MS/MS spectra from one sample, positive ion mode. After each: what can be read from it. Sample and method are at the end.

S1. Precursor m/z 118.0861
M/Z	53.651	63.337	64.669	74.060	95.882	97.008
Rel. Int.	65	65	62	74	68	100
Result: The ion is C5H12NO2+. Some main peaks are unassigned, so the spectrum may be mixed. RT = 1177 s Collision energy 35.

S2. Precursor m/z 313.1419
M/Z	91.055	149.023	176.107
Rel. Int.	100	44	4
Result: Likely Benzyl butyl phthalate, CCCCOC(=O)c1ccccc1C(=O)OCc1ccccc1 or a close isomer (C19H20O4, [M+H]+). Likely class: Benzene and substituted derivatives. RT = 1181 s Collision energy 35.
Peak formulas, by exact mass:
- 91.055 C7H7+
- 149.023 C8H5O3+
Ranked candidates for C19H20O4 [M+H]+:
- Benzyl butyl phthalate, CCCCOC(=O)c1ccccc1C(=O)OCc1ccccc1 0.86
- other 0.14

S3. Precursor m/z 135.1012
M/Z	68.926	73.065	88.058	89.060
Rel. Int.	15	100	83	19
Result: Likely formula C6H14O3 ([M+H]+, ion C6H15O3+). RT = 1174 s Collision energy 35.

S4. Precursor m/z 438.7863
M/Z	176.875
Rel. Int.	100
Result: Likely inorganic or metal-containing ion. RT = 1174 s Collision energy 35.

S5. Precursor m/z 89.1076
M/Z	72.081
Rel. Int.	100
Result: Likely formula C4H12N2 ([M+H]+, ion C4H13N2+). Likely class: Organonitrogen compounds. RT = 1180 s Collision energy 35.
Peak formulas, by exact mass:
- 72.081 C4H10N+ (loss of NH3)
Ranked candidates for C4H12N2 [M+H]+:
- Putrescine, NCCCCN 0.14
- 1,1-Dimethylethylenediamine, CN(C)CCN 0.05
- N'-methylpropane-1,3-diamine, CNCCCN 0.04
- N-Ethylethylenediamine, CCNCCN 0.04
- other 0.73

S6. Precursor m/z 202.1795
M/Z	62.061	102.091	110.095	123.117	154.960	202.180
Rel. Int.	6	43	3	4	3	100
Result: [M+H]+ of C11H23NO2; best candidate, uncertain: 4-Hydroxy-1-(2-hydroxyethyl)-2,2,6,6-tetramethylpiperidine, CC1(C)CC(O)CC(C)(C)N1CCO. RT = 1177 s Collision energy 35.
Peak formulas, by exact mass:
- 62.061 C2H8NO+
- 102.091 C5H12NO+
- 123.117 C9H15+ (loss of C2H9NO2)
- 202.180 C11H24NO2+ (precursor)
Ranked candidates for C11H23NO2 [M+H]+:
- 4-Hydroxy-1-(2-hydroxyethyl)-2,2,6,6-tetramethylpiperidine, CC1(C)CC(O)CC(C)(C)N1CCO 0.65
- other 0.35

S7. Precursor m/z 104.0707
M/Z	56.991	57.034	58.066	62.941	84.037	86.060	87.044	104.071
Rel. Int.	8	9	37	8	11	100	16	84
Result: [M+H]+ of C4H9NO2; best candidate, uncertain: 3-aminoisobutanoic acid, CC(CN)C(=O)O. RT = 1177 s Collision energy 35.
Peak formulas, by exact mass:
- 57.034 C3H5O+ (loss of CH5NO)
- 58.066 C3H8N+ (loss of CH2O2)
- 86.060 C4H8NO+ (loss of H2O)
- 87.044 C4H7O2+ (loss of NH3)
- 104.071 C4H10NO2+ (precursor)
Ranked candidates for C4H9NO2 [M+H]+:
- 3-aminoisobutanoic acid, CC(CN)C(=O)O 0.61
- other 0.39

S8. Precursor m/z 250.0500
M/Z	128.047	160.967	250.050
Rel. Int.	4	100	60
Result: Likely inorganic or metal-containing ion. RT = 1184 s Collision energy 35.

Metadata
Sample origin: Mus musculus
MS platform: Thermo Q Exactive Orbitrap
Preparation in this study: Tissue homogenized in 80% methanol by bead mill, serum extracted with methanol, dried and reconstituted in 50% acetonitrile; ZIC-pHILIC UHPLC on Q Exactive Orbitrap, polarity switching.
Run details: time: embryonic day 18; health: normal pregnancy (euglycemic); material: fetal brain; genotype: wild type dam; treatment: 13C-glucose infusion of dam for 3 hours
Study: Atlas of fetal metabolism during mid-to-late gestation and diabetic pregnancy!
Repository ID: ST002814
